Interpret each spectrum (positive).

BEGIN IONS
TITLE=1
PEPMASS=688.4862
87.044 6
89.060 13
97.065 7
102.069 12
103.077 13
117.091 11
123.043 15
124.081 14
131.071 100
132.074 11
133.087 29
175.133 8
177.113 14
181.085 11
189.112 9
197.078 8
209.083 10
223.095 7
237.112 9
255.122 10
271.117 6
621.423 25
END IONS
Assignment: Fragments with one fitting formula: 117.091 C6H13O2+, 87.044 C4H7O2+. It comes off at 6.4 min.

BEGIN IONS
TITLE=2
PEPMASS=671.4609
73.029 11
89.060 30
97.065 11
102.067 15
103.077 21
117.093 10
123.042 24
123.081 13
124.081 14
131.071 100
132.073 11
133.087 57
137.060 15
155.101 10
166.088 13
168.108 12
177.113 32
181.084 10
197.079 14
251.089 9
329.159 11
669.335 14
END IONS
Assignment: Fragments with one fitting formula: 137.060 C8H9O2+, 123.081 C8H11O+, 89.060 C4H9O2+. Often a marker: 89.060 (polyethylene glycol unit); isomers are possible. It comes off at 6.4 min.

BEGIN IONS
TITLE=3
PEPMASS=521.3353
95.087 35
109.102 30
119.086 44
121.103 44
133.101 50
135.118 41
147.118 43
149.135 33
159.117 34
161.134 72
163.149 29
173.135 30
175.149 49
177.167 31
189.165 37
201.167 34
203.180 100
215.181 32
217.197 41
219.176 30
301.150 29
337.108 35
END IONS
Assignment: Fragments with one fitting formula: 159.117 C12H15+, 133.101 C10H13+. It comes off at 6.4 min.

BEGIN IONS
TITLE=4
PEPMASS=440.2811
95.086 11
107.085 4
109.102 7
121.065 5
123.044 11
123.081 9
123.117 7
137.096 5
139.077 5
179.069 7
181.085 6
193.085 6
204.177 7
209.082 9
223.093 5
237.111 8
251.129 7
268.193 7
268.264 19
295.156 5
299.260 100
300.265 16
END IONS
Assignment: Fragments with one fitting formula: 123.044 C7H7O2+, 121.065 C8H9O+. It comes off at 6.6 min.

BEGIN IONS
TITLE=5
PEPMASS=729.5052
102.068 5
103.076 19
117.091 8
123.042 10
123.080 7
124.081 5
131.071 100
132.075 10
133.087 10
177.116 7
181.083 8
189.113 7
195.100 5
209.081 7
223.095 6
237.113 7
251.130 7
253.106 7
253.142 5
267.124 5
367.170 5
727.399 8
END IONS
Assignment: Fragments with one fitting formula: 123.080 C8H11O+, 117.091 C6H13O2+. It comes off at 6.6 min.

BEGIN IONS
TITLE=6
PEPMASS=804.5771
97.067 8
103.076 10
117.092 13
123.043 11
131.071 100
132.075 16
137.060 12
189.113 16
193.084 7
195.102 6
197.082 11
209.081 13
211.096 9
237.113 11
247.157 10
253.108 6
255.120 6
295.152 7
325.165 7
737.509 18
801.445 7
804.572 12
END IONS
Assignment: Tentative composition C50H78NO7+. The call may need more than this one scan. It comes off at 6.9 min.

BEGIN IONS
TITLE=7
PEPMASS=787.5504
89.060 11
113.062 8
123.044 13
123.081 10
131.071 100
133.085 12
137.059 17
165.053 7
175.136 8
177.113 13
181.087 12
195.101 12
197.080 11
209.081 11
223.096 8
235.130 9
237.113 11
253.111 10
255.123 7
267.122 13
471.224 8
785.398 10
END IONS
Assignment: Fragments with one fitting formula: 133.085 C6H13O3+, 123.044 C7H7O2+. It comes off at 7.0 min.

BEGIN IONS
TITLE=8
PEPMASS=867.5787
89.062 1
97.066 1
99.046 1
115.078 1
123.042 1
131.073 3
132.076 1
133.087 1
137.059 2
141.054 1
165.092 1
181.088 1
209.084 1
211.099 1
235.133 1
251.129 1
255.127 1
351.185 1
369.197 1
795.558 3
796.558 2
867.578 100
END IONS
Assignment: Fragments with one fitting formula: 141.054 C7H9O3+. It comes off at 7.2 min.

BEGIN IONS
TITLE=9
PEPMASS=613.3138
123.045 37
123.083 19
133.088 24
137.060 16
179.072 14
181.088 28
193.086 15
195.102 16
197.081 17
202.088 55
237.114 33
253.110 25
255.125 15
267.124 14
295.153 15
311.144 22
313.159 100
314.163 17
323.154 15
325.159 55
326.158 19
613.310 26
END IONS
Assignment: Fragments with one fitting formula: 137.060 C8H9O2+. It comes off at 7.3 min.

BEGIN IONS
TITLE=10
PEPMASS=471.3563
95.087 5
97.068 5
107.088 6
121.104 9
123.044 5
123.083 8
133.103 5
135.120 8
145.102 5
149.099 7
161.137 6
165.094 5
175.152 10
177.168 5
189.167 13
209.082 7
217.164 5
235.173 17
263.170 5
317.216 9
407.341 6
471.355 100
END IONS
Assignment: Precursor loses CH2O2 + H2O to 407.341. Fragments with one fitting formula: 123.044 C7H7O2+. It comes off at 7.3 min.

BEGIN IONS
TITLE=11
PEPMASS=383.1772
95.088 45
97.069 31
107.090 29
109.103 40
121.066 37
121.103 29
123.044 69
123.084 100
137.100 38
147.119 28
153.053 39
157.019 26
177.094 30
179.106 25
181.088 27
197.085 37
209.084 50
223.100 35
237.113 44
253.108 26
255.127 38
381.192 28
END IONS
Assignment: Fragments with one fitting formula: 123.044 C7H7O2+. It comes off at 7.5 min.

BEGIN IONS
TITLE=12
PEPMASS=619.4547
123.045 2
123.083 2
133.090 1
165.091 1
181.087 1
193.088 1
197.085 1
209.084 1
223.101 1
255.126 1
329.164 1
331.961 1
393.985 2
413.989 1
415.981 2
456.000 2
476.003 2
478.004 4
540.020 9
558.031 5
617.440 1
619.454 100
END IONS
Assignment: Fragments with one fitting formula: 165.091 C10H13O2+. It comes off at 7.6 min.

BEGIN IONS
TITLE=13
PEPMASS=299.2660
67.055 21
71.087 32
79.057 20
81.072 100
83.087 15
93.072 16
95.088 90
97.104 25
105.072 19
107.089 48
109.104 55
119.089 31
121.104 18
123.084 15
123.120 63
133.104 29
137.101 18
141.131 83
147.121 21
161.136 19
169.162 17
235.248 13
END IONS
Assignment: Not annotated. It comes off at 7.8 min.

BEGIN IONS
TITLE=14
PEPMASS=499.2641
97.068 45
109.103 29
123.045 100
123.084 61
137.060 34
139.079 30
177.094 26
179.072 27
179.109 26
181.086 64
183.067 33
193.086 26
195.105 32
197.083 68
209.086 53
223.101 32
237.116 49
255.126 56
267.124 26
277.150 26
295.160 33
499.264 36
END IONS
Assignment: Fragments with one fitting formula: 137.060 C8H9O2+. It comes off at 8.0 min.

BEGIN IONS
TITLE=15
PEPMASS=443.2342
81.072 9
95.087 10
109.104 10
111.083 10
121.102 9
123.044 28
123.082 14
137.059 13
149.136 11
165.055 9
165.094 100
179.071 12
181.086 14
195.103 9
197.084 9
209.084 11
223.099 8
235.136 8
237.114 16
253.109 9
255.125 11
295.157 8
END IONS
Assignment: Fragments with one fitting formula: 123.044 C7H7O2+. It comes off at 8.2 min.

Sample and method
Species: Homo sapiens
Instrument: maXis
Preparation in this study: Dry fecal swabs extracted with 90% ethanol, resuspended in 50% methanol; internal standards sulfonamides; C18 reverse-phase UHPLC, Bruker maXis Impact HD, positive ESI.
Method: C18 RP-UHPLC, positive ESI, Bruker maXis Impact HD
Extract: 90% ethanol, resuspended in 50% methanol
Material: feces (swab extract)
Dataset: feeding study
